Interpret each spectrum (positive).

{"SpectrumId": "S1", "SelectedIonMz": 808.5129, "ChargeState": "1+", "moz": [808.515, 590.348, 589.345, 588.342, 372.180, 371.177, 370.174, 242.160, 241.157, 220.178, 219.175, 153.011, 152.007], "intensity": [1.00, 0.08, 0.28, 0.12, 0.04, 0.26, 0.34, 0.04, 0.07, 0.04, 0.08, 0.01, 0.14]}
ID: Best ion formula, uncertain: C48H69N3NaO6+. The selected precursor is its M+2 isotope peak. tR 846 s.

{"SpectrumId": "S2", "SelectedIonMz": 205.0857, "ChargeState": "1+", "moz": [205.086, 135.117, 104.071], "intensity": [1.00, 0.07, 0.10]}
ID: The ion is C12H13O3+. This scan alone may not settle the call. tR 797 s.

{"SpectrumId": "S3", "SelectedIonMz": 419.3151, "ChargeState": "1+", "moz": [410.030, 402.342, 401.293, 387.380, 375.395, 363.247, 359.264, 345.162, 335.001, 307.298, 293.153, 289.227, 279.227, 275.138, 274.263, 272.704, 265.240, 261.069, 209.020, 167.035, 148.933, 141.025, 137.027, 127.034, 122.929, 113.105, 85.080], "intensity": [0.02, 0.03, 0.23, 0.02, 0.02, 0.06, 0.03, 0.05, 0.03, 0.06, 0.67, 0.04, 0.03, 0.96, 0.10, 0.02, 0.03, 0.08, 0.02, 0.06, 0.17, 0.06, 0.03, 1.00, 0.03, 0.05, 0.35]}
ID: The ion is C26H43O4+. This scan alone may not settle the call. Some main peaks are unassigned, so the spectrum may be mixed. tR 790 s.

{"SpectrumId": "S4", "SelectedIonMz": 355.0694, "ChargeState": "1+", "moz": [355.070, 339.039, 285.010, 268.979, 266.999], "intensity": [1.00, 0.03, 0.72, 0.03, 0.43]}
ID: Reads as siloxane background ion. tR 818 s.

{"SpectrumId": "S5", "SelectedIonMz": 806.5062, "ChargeState": "1+", "moz": [806.509, 588.342, 370.174, 241.157, 219.175, 152.007], "intensity": [1.00, 0.15, 0.20, 0.04, 0.04, 0.05], "assignment": ["C48H69N3NaO6+ precursor", "", "C18H25N3NaO4+", "C15H22NaO+", "C15H23O+", "C3H3N3NaO3+"]}
ID: [M+Na]+ of C48H69N3O6; a weak lead is CC(C)Cc1cc(Cn2c(=O)n(Cc3cc(CC(C)C)c(O)c(C(C)(C)C)c3)c(=O)n(Cc3cc(CC(C)C)c(O)c(C(C)(C)C)c3)c2=O)cc(C(C)(C)C)c1O or something close to it. tR 844 s.
Possible structures for C48H69N3O6 [M+Na]+ (probability): Irganox 3114, CC(C)(C)c1cc(Cn2c(=O)n(Cc3cc(C(C)(C)C)c(O)c(C(C)(C)C)c3)c(=O)n(Cc3cc(C(C)(C)C)c(O)c(C(C)(C)C)c3)c2=O)cc(C(C)(C)C)c1O 30%; CC(C)Cc1cc(Cn2c(=O)n(Cc3cc(CC(C)C)c(O)c(C(C)(C)C)c3)c(=O)n(Cc3cc(CC(C)C)c(O)c(C(C)(C)C)c3)c2=O)cc(C(C)(C)C)c1O 3%; not listed 67%

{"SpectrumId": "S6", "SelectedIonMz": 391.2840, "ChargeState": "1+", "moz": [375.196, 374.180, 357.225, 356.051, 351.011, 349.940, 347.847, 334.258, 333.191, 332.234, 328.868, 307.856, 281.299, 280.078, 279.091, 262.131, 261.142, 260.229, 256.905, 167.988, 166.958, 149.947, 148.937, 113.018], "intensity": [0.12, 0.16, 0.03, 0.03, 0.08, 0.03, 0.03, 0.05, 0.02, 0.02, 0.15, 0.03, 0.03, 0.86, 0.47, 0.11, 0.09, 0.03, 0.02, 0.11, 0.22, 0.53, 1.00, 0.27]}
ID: Best ion formula, uncertain: C24H39O4+. This scan alone may not settle the call. Some main peaks are unassigned, so the spectrum may be mixed. tR 803 s.

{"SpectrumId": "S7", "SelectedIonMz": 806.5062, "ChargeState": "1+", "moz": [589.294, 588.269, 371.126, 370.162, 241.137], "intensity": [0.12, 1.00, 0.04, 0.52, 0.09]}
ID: Best ion formula, uncertain: C48H69N3NaO6+. This scan alone may not settle the call. tR 844 s.

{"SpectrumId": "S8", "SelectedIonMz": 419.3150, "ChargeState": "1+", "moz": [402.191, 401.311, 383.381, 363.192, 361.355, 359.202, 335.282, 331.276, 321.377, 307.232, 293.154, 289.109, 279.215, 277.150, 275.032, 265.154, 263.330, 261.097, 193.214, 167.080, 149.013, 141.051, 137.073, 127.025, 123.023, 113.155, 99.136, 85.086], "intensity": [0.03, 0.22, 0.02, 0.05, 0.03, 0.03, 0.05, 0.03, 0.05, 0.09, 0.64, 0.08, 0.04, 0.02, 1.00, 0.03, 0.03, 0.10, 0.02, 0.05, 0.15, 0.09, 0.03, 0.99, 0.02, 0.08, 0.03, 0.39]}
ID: Best ion formula, uncertain: C26H43O4+. Some main peaks are unassigned, so the spectrum may be mixed. tR 799 s.

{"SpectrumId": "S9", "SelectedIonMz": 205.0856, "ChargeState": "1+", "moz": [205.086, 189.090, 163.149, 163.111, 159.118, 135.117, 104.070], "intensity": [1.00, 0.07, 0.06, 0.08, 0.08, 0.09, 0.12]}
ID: Best ion formula, uncertain: C12H13O3+. This scan alone may not settle the call. tR 838 s.

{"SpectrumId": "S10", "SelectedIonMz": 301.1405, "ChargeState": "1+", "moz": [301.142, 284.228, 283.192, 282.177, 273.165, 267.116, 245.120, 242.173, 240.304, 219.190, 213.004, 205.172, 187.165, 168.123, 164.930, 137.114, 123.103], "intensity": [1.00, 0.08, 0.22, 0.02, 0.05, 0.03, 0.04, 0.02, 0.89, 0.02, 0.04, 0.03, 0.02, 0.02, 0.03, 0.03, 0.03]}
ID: The ion is C16H22NaO4+. Another ion of the same compound would help confirm this. tR 810 s.

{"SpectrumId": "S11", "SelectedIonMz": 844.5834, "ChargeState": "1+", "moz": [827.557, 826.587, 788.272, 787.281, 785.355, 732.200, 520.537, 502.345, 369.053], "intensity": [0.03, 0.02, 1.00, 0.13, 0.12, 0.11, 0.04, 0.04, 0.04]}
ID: Best ion formula, uncertain: C49H83NO8P+. This scan alone may not settle the call. Some main peaks are unassigned, so the spectrum may be mixed. tR 845 s.

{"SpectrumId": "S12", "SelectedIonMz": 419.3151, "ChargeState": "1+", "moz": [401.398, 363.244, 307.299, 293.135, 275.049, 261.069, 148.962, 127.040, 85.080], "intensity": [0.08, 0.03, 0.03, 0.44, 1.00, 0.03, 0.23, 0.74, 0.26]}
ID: The ion is C26H43O4+. This scan alone may not settle the call. Some main peaks are unassigned, so the spectrum may be mixed. tR 819 s.

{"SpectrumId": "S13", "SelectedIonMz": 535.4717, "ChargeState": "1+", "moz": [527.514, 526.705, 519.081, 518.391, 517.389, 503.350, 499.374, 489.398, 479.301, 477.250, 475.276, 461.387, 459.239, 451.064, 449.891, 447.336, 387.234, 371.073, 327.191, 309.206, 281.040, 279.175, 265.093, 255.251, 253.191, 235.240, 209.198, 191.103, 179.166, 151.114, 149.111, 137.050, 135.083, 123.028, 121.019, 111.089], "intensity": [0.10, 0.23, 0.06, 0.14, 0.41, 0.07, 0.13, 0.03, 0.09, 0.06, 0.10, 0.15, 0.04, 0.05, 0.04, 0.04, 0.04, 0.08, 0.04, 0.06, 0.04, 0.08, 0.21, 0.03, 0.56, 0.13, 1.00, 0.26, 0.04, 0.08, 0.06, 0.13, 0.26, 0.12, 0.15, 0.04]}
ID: The ion is C34H63O4+. This scan alone may not settle the call. Some main peaks are unassigned, so the spectrum may be mixed. tR 812 s.

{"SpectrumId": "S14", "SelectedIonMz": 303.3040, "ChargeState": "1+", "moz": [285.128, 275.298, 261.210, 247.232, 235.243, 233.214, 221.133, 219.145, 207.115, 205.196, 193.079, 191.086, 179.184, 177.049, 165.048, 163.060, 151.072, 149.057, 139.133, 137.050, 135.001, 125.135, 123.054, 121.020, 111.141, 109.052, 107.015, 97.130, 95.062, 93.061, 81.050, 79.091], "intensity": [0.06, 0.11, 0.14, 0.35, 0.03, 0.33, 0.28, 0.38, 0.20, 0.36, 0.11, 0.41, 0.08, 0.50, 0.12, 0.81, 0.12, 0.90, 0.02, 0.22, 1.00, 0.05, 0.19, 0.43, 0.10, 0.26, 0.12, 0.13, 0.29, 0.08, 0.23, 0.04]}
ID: The ion is C22H39+. This scan alone may not settle the call. Some main peaks are unassigned, so the spectrum may be mixed. tR 832 s.

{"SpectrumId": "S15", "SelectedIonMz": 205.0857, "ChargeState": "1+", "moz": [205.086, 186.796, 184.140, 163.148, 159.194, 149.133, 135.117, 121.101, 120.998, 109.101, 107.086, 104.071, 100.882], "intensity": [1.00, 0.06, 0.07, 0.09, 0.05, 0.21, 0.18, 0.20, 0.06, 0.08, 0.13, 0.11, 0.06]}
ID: The ion is C12H13O3+. This scan alone may not settle the call. tR 827 s.

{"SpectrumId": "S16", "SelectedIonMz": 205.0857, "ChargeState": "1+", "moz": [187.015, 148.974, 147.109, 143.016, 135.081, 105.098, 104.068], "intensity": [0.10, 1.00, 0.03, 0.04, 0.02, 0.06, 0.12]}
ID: The ion is C12H13O3+. This scan alone may not settle the call. Some main peaks are unassigned, so the spectrum may be mixed. tR 798 s.

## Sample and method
Source: Homo sapiens
Acquired on: LTQ Velos ETD
Method: LC-MS/MS lipidomics positive mode
Clinical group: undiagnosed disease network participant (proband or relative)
Material: blood plasma
Title: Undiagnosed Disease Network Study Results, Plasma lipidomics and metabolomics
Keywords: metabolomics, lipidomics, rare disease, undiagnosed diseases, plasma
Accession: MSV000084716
